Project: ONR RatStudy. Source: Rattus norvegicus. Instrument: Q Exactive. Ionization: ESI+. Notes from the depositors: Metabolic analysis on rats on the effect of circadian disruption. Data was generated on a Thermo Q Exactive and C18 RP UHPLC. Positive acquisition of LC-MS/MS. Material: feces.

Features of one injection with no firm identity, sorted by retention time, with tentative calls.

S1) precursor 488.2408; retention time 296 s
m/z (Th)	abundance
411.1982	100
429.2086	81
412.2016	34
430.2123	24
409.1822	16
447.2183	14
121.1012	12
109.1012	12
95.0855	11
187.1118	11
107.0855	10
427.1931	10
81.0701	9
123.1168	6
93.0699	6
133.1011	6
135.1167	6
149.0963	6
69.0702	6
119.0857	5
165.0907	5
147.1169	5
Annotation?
By mass alone: 147.1169 C11H15+, 135.1167 C10H15+, 133.1011 C10H13+, 123.1168 C9H15+, 119.0857 C9H11+, 109.1012 C8H13+, 107.0855 C8H11+, 95.0855 C7H11+, 93.0699 C7H9+, 81.0701 C6H9+, 69.0702 C5H9+. No confident formula. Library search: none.

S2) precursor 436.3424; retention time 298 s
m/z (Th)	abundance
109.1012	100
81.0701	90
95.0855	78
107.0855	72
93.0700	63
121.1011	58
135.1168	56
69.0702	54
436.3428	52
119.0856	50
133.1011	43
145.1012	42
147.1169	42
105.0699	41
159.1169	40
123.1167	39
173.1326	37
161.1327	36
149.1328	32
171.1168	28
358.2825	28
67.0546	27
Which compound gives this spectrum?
Ranked ion formulas (unconfirmed): C26H46NO4+ (96% of fragment height). If right, neutral C26H45NO4, [M+H]+. Under C26H46NO4+: peaks explained: 173.1326 C13H17+, 171.1168 C13H15+, 161.1327 C12H17+, 159.1169 C12H15+, 149.1328 C11H17+, 147.1169 C11H15+, 145.1012 C11H13+, 135.1168 C10H15+, 133.1011 C10H13+, 123.1167 C9H15+, 119.0856 C9H11+, 109.1012 C8H13+, 107.0855 C8H11+, 105.0699 C8H9+, 95.0855 C7H11+, 93.0700 C7H9+, 81.0701 C6H9+, 69.0702 C5H9+, 67.0546 C5H7+. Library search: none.

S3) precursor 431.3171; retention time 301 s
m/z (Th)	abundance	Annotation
431.3165	100	C27H43O4+ (precursor)
165.0910	68	C10H13O2+
413.3064	58	C27H41O3+ (H2O lost)
95.0855	45	C7H11+
81.0701	36	C6H9+
119.0856	35	C9H11+
109.1012	33	C8H13+
395.2943	27	C27H39O2+ (2 H2O lost)
107.0855	27	C8H11+
83.0857	24	C6H11+
69.0702	23	C5H9+
414.3126	22
121.1011	22
93.0699	20	C7H9+
149.1325	19	C11H17+
145.1012	19	C11H13+
135.0804	18	C9H11O+
135.1168	17	C10H15+
133.1012	16	C10H13+
175.1117	16	C12H15O+
97.1012	15	C7H13+
147.1168	15	C11H15+
Which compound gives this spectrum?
The ion is C27H43O4+. A better scan would help confirm this. Confidence 0.97.

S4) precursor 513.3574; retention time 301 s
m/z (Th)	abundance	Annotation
513.3564	100	C30H50NaO5+ (precursor)
495.3462	16	C30H48NaO4+ (H2O lost)
109.1011	7	C8H13+
361.2354	6
388.2124	5
496.3506	5
95.0856	5	C7H11+
345.2407	5
89.0597	4
149.0961	4	C10H13O+
477.3340	4
81.0701	4	C6H9+
191.1048	4	C10H16NaO2+
123.1170	4	C9H15+
121.1012	3
329.2448	3	C20H34NaO2+
107.0855	3	C8H11+
207.0993	3	C10H16NaO3+
93.0700	3	C7H9+
159.1171	3	C12H15+
441.3358	2
443.2989	2
Identity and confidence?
Ion formula probably C30H50NaO5+. Confidence 0.61.

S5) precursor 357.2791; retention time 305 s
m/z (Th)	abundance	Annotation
315.1953	100
187.1118	97	C13H15O+
357.2790	37	C24H37O2+ (precursor)
316.1986	33
188.1151	19
81.0701	16	C6H9+
135.1168	13	C10H15+
161.1326	13	C12H17+
95.0855	12	C7H11+
107.0855	10	C8H11+
109.1012	9	C8H13+
215.1796	9	C16H23+
121.1012	9
147.1169	9	C11H15+
149.1325	8	C11H17+
175.1482	8	C13H19+
269.1898	8	C19H25O+ (C5H12O lost)
199.1116	8	C14H15O+
133.1012	7	C10H13+
221.1537	7	C14H21O2+
119.0855	6	C9H11+
227.1434	6	C16H19O+
Which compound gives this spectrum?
Ion formula probably C24H37O2+. Confidence 0.76.

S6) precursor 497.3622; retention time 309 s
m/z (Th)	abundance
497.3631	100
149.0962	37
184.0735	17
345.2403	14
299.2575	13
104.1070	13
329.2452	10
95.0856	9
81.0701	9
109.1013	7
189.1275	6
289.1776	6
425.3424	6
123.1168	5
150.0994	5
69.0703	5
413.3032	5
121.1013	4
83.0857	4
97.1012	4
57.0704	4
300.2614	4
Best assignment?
By mass alone: 123.1168 C9H15+, 109.1013 C8H13+, 104.1070 C5H14NO+, 97.1012 C7H13+, 95.0856 C7H11+, 83.0857 C6H11+, 81.0701 C6H9+, 69.0703 C5H9+, 57.0704 C4H9+. No confident formula. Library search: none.

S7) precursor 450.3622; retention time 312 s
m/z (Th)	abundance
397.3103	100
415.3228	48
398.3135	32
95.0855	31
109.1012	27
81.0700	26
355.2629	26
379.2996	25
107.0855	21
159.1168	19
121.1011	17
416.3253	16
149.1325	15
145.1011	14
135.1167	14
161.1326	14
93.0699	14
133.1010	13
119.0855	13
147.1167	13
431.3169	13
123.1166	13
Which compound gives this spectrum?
By mass alone: 161.1326 C12H17+, 159.1168 C12H15+, 149.1325 C11H17+, 147.1167 C11H15+, 145.1011 C11H13+, 135.1167 C10H15+, 133.1010 C10H13+, 123.1166 C9H15+, 119.0855 C9H11+, 109.1012 C8H13+, 107.0855 C8H11+, 95.0855 C7H11+, 93.0699 C7H9+, 81.0700 C6H9+. No confident formula. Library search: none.

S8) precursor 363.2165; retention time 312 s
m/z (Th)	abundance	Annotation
189.1273	100	C13H17O+
161.1326	37	C12H17+
165.0546	31	C9H9O3+
81.0701	25	C6H9+
105.0699	24	C8H9+
147.1169	23	C11H15+
57.0704	23	C4H9+
95.0855	20	C7H11+
149.0234	18	C8H5O3+
207.1380	18	C13H19O2+
107.0854	16	C8H11+
119.0856	14	C9H11+
93.0699	14	C7H9+
190.1306	14
121.1013	14
109.1012	13	C8H13+
177.1638	12	C13H21+
139.0753	11	C8H11O2+
123.1168	11	C9H15+
327.1944	10	C21H27O3+ (2 H2O lost)
69.0702	10	C5H9+
171.1169	10	C13H15+
Identity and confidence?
Likely formula C21H30O5 ([M+H]+, ion C21H31O5+). Confidence 0.81.

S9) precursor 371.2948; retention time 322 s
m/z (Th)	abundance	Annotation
371.2956	100	C25H39O2+ (precursor)
81.0700	33	C6H9+
95.0855	33	C7H11+
135.1168	31	C10H15+
109.1012	29	C8H13+
147.1168	26	C11H15+
161.1325	25	C12H17+
121.1012	25
149.1325	25	C11H17+
215.1795	24	C16H23+
107.0855	24	C8H11+
235.1691	18	C15H23O2+
133.1011	17	C10H13+
339.2685	16	C24H35O+ (CH4O lost)
175.1480	16	C13H19+
119.0856	15	C9H11+
261.1848	15	C17H25O2+
229.1948	14	C17H25+
201.1638	14	C15H21+
93.0699	14	C7H9+
321.2575	13	C24H33+ (CH6O2 lost)
115.0753	13	C6H11O2+
Best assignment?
[M+H-2H2O]+ of C25H42O4; probably Methyl Deoxycholate, COC(=O)CCC(C)C1CCC2C3CCC4CC(O)CCC4(C)C3CC(O)C12C or a near isomer. Likely class: Steroids and steroid derivatives. Confidence 0.84.
Possible structures (probability): 0.48 Methyl Deoxycholate, COC(=O)CCC(C)C1CCC2C3CCC4CC(O)CCC4(C)C3CC(O)C12C as [M+H-2H2O]+; 0.06 COC(=O)CCC(C)C1CCC2C3C(O)CC4CC(O)CCC4(C)C3CCC12C as [M+H-2H2O]+; 0.05 COC(=O)CCC(C)C1CCC2C3CCC4C=CCCC4(C)C3CC(O)C12C as [M+H-H2O]+; 0.05 COC(=O)CCC(C)C1CCC2C3CCC4CC(O)CCC4(C)C3C(O)CC12C as [M+H-2H2O]+; 0.03 CC(CCC(=O)O)C1(C)CCC2C3C(O)CC4CC(O)CCC4(C)C3CCC21C as [M+H-2H2O]+; 0.33 other

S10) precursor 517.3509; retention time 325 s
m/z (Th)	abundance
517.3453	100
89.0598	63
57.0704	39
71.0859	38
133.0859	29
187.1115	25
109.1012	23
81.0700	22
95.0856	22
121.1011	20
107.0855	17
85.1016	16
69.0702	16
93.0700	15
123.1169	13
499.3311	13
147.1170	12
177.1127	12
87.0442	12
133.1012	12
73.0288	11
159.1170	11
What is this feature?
By mass alone: 159.1170 C12H15+, 147.1170 C11H15+, 133.1012 C10H13+, 123.1169 C9H15+, 109.1012 C8H13+, 107.0855 C8H11+, 95.0856 C7H11+, 93.0700 C7H9+, 89.0598 C4H9O2+, 87.0442 C4H7O2+, 85.1016 C6H13+, 81.0700 C6H9+, 73.0288 C3H5O2+, 71.0859 C5H11+, 69.0702 C5H9+, 57.0704 C4H9+. No confident formula. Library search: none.

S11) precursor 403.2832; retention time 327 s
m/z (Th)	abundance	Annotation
151.0755	100	C9H11O2+
149.0962	50	C10H13O+
191.1066	34	C12H15O2+
205.1224	15	C13H17O2+
303.1562	14
289.1407	11
275.1252	10
152.0787	9
95.0855	8	C7H11+
177.0911	8	C11H13O2+
81.0701	8	C6H9+
207.0267	7
317.1728	6	C19H25O4+ (C6H14 lost)
109.1012	6	C8H13+
403.2809	5	C25H39O4+ (precursor)
385.3474	5
69.0703	5	C5H9+
192.1099	5
107.0856	5	C8H11+
150.0995	4
385.2729	4	C25H37O3+ (H2O lost)
135.1165	4	C10H15+
Identity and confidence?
Ion formula probably C25H39O4+. Confidence 0.78.

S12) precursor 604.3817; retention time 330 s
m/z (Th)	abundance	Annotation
177.1274	100	C12H17O+ from *Cc1cc(C)c(O)c(C(C)(C)C)c1
207.1016	60	C12H15O3+
263.1639	58	C16H23O3+ from *CCOC(=O)CCc1cc(C)c(O)c(C(C)(C)C)c1
87.0442	44	C4H7O2+
121.0648	17	C8H9O+
163.0754	13	C10H11O2+
178.1309	10
264.1673	10
219.1386	6	C14H19O2+ from *C(=O)CCc1cc(C)c(O)c(C(C)(C)C)c1
208.1051	6
89.0598	4
Best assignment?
Likely Cc1cc(CCC(=O)OCCOCCOCCOC(=O)CCc2cc(C)c(O)c(C(C)(C)C)c2)cc(C(C)(C)C)c1O (C34H50O8, [M+NH4]+). Confidence 0.85.
Possible structures for C34H50O8 [M+NH4]+ (probability): 0.85 Cc1cc(CCC(=O)OCCOCCOCCOC(=O)CCc2cc(C)c(O)c(C(C)(C)C)c2)cc(C(C)(C)C)c1O; 0.15 other

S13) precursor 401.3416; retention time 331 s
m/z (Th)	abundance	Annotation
383.3315	100	C27H43O+ (H2O lost)
95.0856	49	C7H11+
109.1013	42	C8H13+
133.1011	30	C10H13+
384.3353	30
81.0702	28	C6H9+
365.3221	28	C27H41+ (2 H2O lost)
401.3423	27	C27H45O2+ (precursor)
69.0703	27	C5H9+
89.0598	24
83.0858	23	C6H11+
127.1118	22	C8H15O+
121.1015	21
123.1171	20	C9H15+
111.1170	19	C8H15+
157.1012	18	C12H13+
57.0704	18	C4H9+
135.1167	17	C10H15+
133.0860	16
147.1168	16	C11H15+
107.0856	15	C8H11+
93.0700	15	C7H9+
Annotation?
Likely formula C27H44O2 ([M+H]+, ion C27H45O2+). Confidence 0.82.
Possible structures for C27H44O2 [M+H]+ (probability): 0.07 24-oxocholesterol (LMST01010133), CC(C)C(=O)CCC(C)C1CCC2C3CC=C4CC(O)CCC4(C)C3CCC12C; 0.03 CC(C)CCCC(C)C1CCC2C3C(O)CC4CC=CC(=O)C4(C)C3CCC12C; 0.03 cholesta-5,7-dien-3beta,25-diol, CC(CCCC(C)(C)O)C1CCC2C3=CC=C4CC(O)CCC4(C)C3CCC21C; 0.87 other

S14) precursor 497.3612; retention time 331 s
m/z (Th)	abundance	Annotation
497.3612	100	C30H50NaO4+ (precursor)
379.1329	20
479.3495	18	C30H48NaO3+ (H2O lost)
409.1256	12
480.3528	7
237.1642	5	C18H21+
345.2404	4
191.1042	4	C10H16NaO2+
333.1273	4
467.3488	4	C29H48NaO3+ (CH2O lost)
89.0598	4
103.0390	3	C4H7O3+
313.2494	3	C20H34NaO+
207.0992	3	C10H16NaO3+
299.2002	3	C20H27O2+
427.1364	3
347.2037	2
71.0859	2	C5H11+
95.0855	2	C7H11+
109.1012	2	C8H13+
478.3369	2
133.0858	2
What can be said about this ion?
Likely formula C30H50O4 ([M+Na]+, ion C30H50NaO4+). Likely class: Prenol lipids. Confidence 0.94.

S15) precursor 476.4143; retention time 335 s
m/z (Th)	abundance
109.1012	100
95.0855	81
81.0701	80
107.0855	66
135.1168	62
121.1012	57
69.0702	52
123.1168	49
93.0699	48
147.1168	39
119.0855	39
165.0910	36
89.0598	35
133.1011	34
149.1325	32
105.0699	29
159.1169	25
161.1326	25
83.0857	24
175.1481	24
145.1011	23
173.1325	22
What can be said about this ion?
By mass alone: 173.1325 C13H17+, 161.1326 C12H17+, 159.1169 C12H15+, 149.1325 C11H17+, 147.1168 C11H15+, 145.1011 C11H13+, 135.1168 C10H15+, 133.1011 C10H13+, 123.1168 C9H15+, 119.0855 C9H11+, 109.1012 C8H13+, 107.0855 C8H11+, 105.0699 C8H9+, 95.0855 C7H11+, 93.0699 C7H9+, 89.0598 C4H9O2+, 83.0857 C6H11+, 81.0701 C6H9+, 69.0702 C5H9+. No confident formula. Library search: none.
